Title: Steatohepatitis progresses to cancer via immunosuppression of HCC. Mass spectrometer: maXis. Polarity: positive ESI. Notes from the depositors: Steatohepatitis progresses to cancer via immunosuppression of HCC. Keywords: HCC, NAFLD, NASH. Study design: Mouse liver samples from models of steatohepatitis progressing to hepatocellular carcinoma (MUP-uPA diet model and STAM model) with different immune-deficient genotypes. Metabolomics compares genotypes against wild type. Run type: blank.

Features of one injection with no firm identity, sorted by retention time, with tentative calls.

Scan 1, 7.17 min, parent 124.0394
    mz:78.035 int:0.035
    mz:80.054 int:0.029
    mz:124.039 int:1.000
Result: [M+H]+ of C6H5NO2; a weak lead is nicotinic acid, O=C(O)c1cccnc1 or something close to it. Confidence 0.69.
Peaks:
124.039 C6H6NO2+ (precursor)
78.035 C5H4N+
Chance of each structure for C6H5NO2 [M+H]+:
nicotinic acid, O=C(O)c1cccnc1, p=0.44
other, p=0.56

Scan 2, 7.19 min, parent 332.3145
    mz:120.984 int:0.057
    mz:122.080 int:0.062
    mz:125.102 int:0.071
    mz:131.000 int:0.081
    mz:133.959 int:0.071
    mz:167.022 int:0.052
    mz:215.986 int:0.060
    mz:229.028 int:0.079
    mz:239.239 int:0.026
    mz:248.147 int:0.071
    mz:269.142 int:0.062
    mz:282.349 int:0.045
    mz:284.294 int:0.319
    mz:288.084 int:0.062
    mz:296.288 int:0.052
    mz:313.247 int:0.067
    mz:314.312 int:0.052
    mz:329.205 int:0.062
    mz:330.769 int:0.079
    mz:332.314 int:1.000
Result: Ion formula probably C19H42NO3+. This scan alone may not settle the call.

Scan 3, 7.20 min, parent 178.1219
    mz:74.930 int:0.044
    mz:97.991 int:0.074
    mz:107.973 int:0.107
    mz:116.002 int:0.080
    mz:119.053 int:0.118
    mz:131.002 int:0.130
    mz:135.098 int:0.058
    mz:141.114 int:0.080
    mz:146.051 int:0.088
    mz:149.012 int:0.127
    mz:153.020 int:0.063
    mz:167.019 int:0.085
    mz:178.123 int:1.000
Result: Ion formula probably C11H16NO+. This scan alone may not settle the call.

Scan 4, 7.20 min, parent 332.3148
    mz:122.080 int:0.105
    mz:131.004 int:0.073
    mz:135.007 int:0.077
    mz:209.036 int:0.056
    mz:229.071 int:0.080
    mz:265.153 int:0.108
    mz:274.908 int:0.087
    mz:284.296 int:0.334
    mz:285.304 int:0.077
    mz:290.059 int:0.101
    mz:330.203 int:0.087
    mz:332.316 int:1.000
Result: Ion formula probably C19H42NO3+. This scan alone may not settle the call.

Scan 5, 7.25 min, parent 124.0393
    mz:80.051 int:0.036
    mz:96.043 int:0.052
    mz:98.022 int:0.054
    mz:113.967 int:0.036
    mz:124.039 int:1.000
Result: Ion formula probably C6H6NO2+.

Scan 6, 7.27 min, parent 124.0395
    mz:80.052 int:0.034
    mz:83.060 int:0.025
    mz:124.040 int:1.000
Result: Composition C6H6NO2+; not identified further. This scan alone may not settle the call.

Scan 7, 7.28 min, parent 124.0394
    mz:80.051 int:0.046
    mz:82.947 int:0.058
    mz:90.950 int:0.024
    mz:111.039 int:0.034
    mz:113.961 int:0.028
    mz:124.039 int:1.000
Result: Composition C6H6NO2+; not identified further. This scan alone may not settle the call.

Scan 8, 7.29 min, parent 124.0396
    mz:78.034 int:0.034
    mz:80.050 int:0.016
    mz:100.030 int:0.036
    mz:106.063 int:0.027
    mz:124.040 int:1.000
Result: C6H6NO2+; most likely C6H5NO2 as [M+H]+. No structure assigned.

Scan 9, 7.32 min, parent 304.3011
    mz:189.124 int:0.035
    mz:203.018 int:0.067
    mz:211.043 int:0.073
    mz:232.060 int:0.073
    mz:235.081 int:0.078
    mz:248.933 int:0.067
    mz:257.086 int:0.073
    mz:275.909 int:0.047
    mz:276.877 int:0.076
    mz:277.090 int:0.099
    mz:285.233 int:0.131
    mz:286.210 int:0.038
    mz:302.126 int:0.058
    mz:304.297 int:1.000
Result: Ion formula probably C21H38N+. This scan alone may not settle the call.

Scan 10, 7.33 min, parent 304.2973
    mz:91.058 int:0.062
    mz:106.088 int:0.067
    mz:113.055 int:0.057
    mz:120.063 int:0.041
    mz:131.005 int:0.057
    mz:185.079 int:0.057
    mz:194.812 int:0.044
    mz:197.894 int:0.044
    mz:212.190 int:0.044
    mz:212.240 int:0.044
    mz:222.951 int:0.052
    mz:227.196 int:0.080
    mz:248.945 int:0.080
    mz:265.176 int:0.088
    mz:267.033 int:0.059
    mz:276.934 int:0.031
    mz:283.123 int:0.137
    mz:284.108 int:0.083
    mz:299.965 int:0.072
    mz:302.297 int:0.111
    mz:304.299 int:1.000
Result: Composition C21H38N+; not identified further. This scan alone may not settle the call.

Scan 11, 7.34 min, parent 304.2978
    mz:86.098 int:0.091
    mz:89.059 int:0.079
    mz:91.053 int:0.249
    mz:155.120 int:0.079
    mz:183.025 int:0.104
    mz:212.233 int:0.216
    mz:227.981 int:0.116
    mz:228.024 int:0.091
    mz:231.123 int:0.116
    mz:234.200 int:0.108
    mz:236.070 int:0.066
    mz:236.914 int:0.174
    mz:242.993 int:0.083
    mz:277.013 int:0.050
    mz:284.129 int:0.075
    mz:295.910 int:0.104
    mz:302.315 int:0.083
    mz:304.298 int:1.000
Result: [M]+ of C21H38N; a weak lead is Benzododecinium, CCCCCCCCCCCC[N+](C)(C)Cc1ccccc1 or something close to it.

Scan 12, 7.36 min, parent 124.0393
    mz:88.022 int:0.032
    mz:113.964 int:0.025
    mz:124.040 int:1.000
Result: Ion formula probably C6H6NO2+. This scan alone may not settle the call.

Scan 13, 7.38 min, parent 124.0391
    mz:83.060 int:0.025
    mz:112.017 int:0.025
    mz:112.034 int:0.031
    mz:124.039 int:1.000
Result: Ion formula probably C6H6NO2+. This scan alone may not settle the call.

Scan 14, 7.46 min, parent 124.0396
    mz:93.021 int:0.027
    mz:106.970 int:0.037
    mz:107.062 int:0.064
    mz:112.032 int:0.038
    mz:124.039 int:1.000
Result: Ion formula probably C6H6NO2+. This scan alone may not settle the call.

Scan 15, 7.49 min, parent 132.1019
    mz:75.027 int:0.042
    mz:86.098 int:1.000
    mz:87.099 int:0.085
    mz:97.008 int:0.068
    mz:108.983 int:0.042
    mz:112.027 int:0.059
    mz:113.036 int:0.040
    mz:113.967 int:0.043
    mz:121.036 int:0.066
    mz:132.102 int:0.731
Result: Composition C6H14NO2+; not identified further. This scan alone may not settle the call.

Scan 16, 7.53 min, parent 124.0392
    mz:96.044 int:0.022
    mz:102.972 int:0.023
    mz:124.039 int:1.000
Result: Composition C6H6NO2+; not identified further. This scan alone may not settle the call.
